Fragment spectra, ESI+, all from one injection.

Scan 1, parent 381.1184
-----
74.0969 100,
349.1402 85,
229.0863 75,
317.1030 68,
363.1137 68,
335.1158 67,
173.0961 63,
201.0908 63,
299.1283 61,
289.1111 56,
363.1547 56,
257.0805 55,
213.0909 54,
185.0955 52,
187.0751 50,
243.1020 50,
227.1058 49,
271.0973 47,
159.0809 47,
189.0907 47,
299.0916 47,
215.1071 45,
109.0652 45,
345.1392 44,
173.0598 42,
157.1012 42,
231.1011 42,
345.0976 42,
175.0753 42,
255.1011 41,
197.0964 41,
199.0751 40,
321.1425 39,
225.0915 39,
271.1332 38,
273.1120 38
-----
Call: Tentative composition C18H21O9+. This scan alone may not settle the call. Estimated probability 0.80. Retention 2.9 min.
Annotated peaks: 109.0652: C7H9O+; 157.1012: C12H13+; 159.0809: C11H11O+; 173.0598: C11H9O2+; 173.0961: C12H13O+; 175.0753: C11H11O2+; 187.0751: C12H11O2+; 189.0907: C12H13O2+; 197.0964: C14H13O+; 199.0751: C13H11O2+; 201.0908: C13H13O2+; 213.0909: C14H13O2+; 215.1071: C14H15O2+; 225.0915: C15H13O2+; 229.0863: C14H13O3+; 243.1020: C15H15O3+; 257.0805: C15H13O4+; 271.0973: C16H15O4+; 273.1120: C16H17O4+; 299.0916: C17H15O5+; 317.1030: C17H17O6+; 345.0976: C18H17O7+

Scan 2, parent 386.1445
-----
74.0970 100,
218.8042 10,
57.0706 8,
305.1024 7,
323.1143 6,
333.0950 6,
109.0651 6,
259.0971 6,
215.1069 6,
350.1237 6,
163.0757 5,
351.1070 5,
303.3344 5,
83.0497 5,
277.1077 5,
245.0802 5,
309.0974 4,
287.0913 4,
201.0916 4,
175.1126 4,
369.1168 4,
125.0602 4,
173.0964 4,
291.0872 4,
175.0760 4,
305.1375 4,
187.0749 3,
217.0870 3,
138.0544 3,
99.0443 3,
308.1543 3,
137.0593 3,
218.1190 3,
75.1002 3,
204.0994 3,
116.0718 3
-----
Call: Tentative composition C17H24NO9+. Estimated probability 0.79. Retention 2.7 min.
Annotated peaks: 57.0706: C4H9+; 83.0497: C5H7O+; 109.0651: C7H9O+; 163.0757: C10H11O2+; 175.1126: C12H15O+; 201.0916: C13H13O2+; 215.1069: C14H15O2+; 259.0971: C15H15O4+; 277.1077: C15H17O5+; 287.0913: C16H15O5+; 305.1024: C16H17O6+; 309.0974: C15H17O7+; 323.1143: C16H19O7+; 350.1237: C17H20NO7+

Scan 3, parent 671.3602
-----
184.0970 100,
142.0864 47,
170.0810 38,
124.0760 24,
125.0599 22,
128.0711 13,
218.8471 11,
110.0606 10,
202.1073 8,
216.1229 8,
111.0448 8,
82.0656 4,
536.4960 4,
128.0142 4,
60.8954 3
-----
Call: Low-mass fragments fit 142.0864 C7H12NO2+, 128.0711 C6H10NO2+, 125.0599 C7H9O2+, 124.0760 C7H10NO+, 110.0606 C6H8NO+. No formula scored well. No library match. Retention 2.7 min.

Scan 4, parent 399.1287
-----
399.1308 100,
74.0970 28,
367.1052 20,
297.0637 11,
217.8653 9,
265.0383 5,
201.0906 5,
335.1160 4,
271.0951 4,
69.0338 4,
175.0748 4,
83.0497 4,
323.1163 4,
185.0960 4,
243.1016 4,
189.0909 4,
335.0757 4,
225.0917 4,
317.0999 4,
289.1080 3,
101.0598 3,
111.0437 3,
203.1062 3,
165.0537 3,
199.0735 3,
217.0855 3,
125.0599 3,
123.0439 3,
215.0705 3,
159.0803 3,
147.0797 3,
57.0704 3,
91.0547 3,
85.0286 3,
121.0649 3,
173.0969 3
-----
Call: Tentative composition C18H23O10+. Another ion of the same compound would help confirm this. Retention 2.8 min.

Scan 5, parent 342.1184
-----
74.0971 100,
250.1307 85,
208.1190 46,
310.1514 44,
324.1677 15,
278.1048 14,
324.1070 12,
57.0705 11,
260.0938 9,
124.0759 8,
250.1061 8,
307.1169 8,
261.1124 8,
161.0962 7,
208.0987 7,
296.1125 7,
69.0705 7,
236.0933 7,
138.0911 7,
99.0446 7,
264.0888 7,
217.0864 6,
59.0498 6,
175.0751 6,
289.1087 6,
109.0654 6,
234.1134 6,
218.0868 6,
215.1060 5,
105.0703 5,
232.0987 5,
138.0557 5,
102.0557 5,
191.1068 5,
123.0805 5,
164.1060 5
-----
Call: Tentative composition C15H20NO8+. Retention 2.8 min.

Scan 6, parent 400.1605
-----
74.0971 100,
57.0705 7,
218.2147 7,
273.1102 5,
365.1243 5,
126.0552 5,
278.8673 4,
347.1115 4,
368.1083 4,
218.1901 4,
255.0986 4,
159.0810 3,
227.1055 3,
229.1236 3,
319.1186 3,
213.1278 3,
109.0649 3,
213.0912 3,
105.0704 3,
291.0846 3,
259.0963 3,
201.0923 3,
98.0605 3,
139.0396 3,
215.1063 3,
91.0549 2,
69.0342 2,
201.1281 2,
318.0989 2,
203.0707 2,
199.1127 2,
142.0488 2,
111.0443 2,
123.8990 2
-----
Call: Tentative composition C18H26NO9+. Estimated probability 0.73. Retention 2.8 min.
Annotated peaks: 57.0705: C4H9+; 74.0971: C4H12N+; 126.0552: C6H8NO2+; 365.1243: C18H21O8+

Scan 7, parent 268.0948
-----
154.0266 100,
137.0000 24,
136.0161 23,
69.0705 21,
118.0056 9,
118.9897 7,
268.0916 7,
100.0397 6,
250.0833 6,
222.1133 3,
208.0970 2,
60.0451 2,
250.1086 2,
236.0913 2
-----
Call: Likely calcium adduct ion: CaC7H20N2O6+. Estimated probability 0.55. Retention 2.8 min.

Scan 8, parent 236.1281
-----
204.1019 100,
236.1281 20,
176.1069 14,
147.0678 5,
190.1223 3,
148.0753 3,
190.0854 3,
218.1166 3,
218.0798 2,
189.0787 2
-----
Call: C13H18NO3+; most likely C13H17NO3 as [M+H]+. No structure assigned. Estimated probability 0.88. Retention 2.7 min.
Annotated peaks: 176.1069: C11H14NO+; 204.1019: C12H14NO2+; 236.1281: C13H18NO3+ (precursor)

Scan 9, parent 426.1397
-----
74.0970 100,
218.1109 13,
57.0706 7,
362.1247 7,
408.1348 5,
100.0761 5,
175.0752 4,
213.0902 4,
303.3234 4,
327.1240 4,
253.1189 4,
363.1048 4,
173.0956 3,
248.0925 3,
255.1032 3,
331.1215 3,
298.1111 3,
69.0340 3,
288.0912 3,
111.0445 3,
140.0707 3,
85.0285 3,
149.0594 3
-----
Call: Tentative composition C19H24NO10+. This scan alone may not settle the call. Estimated probability 0.69. Retention 2.8 min.
Annotated peaks: 57.0706: C4H9+; 74.0970: C4H12N+; 100.0761: C5H10NO+; 175.0752: C11H11O2+; 362.1247: C18H20NO7+

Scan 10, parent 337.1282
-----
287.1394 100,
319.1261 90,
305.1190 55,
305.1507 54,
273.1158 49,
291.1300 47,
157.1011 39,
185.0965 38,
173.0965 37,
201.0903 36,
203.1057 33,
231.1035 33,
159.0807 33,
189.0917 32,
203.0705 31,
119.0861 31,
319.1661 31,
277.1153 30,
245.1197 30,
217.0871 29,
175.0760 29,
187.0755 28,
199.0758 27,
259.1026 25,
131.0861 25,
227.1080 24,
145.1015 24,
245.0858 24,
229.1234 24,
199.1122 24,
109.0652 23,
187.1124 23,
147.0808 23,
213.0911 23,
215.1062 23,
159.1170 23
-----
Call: Precursor loses C6H10O5 to 175.0760. Low-mass fragments fit 159.1170 C12H15+, 145.1015 C11H13+, 131.0861 C10H11+, 119.0861 C9H11+, 109.0652 C7H9O+. No formula scored well. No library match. Retention 2.9 min.

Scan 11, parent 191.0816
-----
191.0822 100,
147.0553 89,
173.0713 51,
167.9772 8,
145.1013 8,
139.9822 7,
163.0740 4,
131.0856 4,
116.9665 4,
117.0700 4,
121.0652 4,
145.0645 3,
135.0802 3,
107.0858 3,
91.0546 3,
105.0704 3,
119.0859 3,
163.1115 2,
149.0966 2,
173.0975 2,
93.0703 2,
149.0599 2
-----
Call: C10H11N2O2+; most likely C10H10N2O2 as [M+H]+. No structure assigned. Estimated probability 0.89. Retention 2.9 min.
Candidates for C10H10N2O2 [M+H]+, with the chance of each: 3-(2-Hydroxyethyl)quinazolin-4(3H)-one, O=c1c2ccccc2ncn1CCO (0.10); 2-[(1S)-1-hydroxyethyl]-1H-quinazolin-4-one, CC(O)c1nc(O)c2ccccc2n1 (0.05); other (0.85)
Annotated peaks: 117.0700: C9H9+; 121.0652: C8H9O+; 147.0553: C8H7N2O+; 173.0713: C10H9N2O+; 191.0822: C10H11N2O2+ (precursor)

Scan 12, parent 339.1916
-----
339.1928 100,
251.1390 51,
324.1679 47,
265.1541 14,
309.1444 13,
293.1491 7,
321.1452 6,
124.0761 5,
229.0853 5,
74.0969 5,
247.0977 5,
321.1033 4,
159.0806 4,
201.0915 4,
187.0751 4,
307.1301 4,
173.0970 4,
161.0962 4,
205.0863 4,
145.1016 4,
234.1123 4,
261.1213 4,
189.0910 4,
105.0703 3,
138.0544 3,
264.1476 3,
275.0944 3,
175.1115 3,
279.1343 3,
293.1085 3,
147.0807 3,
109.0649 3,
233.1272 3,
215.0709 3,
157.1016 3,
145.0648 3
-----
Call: Tentative composition C17H27N2O5+. This scan alone may not settle the call. Estimated probability 0.77. Retention 2.7 min.
Annotated peaks: 74.0969: C4H12N+; 105.0703: C8H9+; 109.0649: C7H9O+; 124.0761: C7H10NO+; 138.0544: C7H8NO2+; 145.0648: C10H9O+; 145.1016: C11H13+; 147.0807: C10H11O+; 157.1016: C12H13+; 159.0806: C11H11O+; 161.0962: C11H13O+; 173.0970: C12H13O+; 175.1115: C12H15O+; 189.0910: C12H13O2+; 205.0863: C12H13O3+; 234.1123: C13H16NO3+; 247.0977: C14H15O4+; 251.1390: C13H19N2O3+; 279.1343: C14H19N2O4+; 309.1444: C15H21N2O5+; 324.1679: C16H24N2O5+•; 339.1928: C17H27N2O5+ (precursor)

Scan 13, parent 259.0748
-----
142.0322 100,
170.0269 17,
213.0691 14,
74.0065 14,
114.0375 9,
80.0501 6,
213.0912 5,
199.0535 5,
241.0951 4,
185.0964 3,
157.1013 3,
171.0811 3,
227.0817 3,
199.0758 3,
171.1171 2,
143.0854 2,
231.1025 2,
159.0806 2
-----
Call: C10H15N2O4S+; most likely C10H14N2O4S as [M+H]+. No structure assigned. Class: Carboxylic acids and derivatives. Estimated probability 0.86. Retention 2.7 min.
Annotated peaks: 74.0065: C2H4NS+; 80.0501: C5H6N+; 114.0375: C5H8NS+; 142.0322: C6H8NOS+; 170.0269: C7H8NO2S+; 199.0535: C8H11N2O2S+; 213.0691: C9H13N2O2S+

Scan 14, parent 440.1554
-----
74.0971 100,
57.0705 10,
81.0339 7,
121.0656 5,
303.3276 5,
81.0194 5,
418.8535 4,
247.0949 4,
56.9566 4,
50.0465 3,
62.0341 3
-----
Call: Low-mass fragments fit 81.0339 C5H5O+, 74.0971 C4H12N+. No formula scored well. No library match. Retention 2.8 min.

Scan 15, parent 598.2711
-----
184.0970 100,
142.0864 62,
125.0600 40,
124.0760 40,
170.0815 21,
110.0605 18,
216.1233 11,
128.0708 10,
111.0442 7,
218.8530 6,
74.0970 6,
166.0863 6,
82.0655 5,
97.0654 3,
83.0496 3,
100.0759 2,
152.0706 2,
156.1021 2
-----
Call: Tentative composition C25H44NO15+. Estimated probability 0.54. Retention 2.7 min.
Annotated peaks: 74.0970: C4H12N+; 82.0655: C5H8N+; 110.0605: C6H8NO+; 111.0442: C6H7O2+; 124.0760: C7H10NO+; 125.0600: C7H9O2+; 128.0708: C6H10NO2+; 142.0864: C7H12NO2+; 166.0863: C9H12NO2+; 170.0815: C8H12NO3+; 184.0970: C9H14NO3+; 216.1233: C10H18NO4+

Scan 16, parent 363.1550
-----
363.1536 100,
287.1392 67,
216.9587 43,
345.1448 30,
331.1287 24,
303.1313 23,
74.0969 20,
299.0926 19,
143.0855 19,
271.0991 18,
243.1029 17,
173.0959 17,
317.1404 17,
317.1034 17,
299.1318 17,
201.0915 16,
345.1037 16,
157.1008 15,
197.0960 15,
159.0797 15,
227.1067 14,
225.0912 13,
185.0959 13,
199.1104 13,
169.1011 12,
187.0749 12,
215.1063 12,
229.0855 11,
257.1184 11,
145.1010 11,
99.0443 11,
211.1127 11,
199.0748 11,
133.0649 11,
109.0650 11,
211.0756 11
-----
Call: Precursor loses H2O to 345.1448, CH4O to 331.1287. Low-mass fragments fit 169.1011 C13H13+, 143.0855 C11H11+, 133.0649 C9H9O+, 109.0650 C7H9O+, 99.0443 C5H7O2+, 74.0969 C4H12N+. No formula scored well. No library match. Retention 2.8 min.

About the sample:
Source given for the study: environmental samples
MS platform: Q Exactive HF
Study design: Non-targeted LC-MS/MS of dissolved organic matter from kelp forest seawater (solid phase extracts) and of algal extracts from two sites. Water was sampled at benthos and mid-water positions along a series of numbered positions.
Preparation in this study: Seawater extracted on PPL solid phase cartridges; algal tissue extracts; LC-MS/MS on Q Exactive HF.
Extract: PPL solid phase extraction
Material: seawater dissolved organic matter
Water position: Benthos
Setting: kelp forest site 2
Dataset: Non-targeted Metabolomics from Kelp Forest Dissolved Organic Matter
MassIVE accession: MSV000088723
